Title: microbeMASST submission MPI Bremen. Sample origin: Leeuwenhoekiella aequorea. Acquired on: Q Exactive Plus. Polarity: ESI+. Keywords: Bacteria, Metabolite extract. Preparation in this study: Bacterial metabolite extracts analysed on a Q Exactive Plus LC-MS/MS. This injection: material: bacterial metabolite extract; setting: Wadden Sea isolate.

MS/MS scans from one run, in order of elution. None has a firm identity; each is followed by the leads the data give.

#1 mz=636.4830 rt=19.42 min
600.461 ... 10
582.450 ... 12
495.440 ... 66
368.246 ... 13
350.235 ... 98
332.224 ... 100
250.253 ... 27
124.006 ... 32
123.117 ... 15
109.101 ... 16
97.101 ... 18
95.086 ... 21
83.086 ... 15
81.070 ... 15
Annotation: Tentative composition C34H70NO7S+. Estimated probability 0.55.
Assigned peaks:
  81.070: C6H9+
  83.086: C6H11+
  95.086: C7H11+
  97.101: C7H13+
  109.101: C8H13+
  123.117: C9H15+
  124.006: C2H6NO3S+
  250.253: C17H32N+
  332.224: C17H34NO3S+
  350.235: C17H36NO4S+
  368.246: C17H38NO5S+
  495.440: C31H59O4+

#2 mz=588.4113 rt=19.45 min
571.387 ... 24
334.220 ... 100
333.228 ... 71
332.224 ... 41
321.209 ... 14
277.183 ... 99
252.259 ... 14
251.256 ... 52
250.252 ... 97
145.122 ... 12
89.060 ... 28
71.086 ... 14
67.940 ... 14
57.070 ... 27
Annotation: Tentative composition C28H62NO9S+. A better scan would help confirm this. Estimated probability 0.75.
Assigned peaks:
  57.070: C4H9+
  71.086: C5H11+
  89.060: C4H9O2+
  145.122: C8H17O2+
  250.252: C17H32N+
  277.183: C14H29O3S+
  321.209: C16H33O4S+
  571.387: C28H59O9S+ loss of NH3

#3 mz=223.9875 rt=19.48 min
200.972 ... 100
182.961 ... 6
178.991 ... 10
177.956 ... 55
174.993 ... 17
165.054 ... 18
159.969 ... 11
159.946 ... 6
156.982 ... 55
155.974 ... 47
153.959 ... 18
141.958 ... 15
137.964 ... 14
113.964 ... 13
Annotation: Reads as inorganic or metal-containing ion. Estimated probability 0.80.
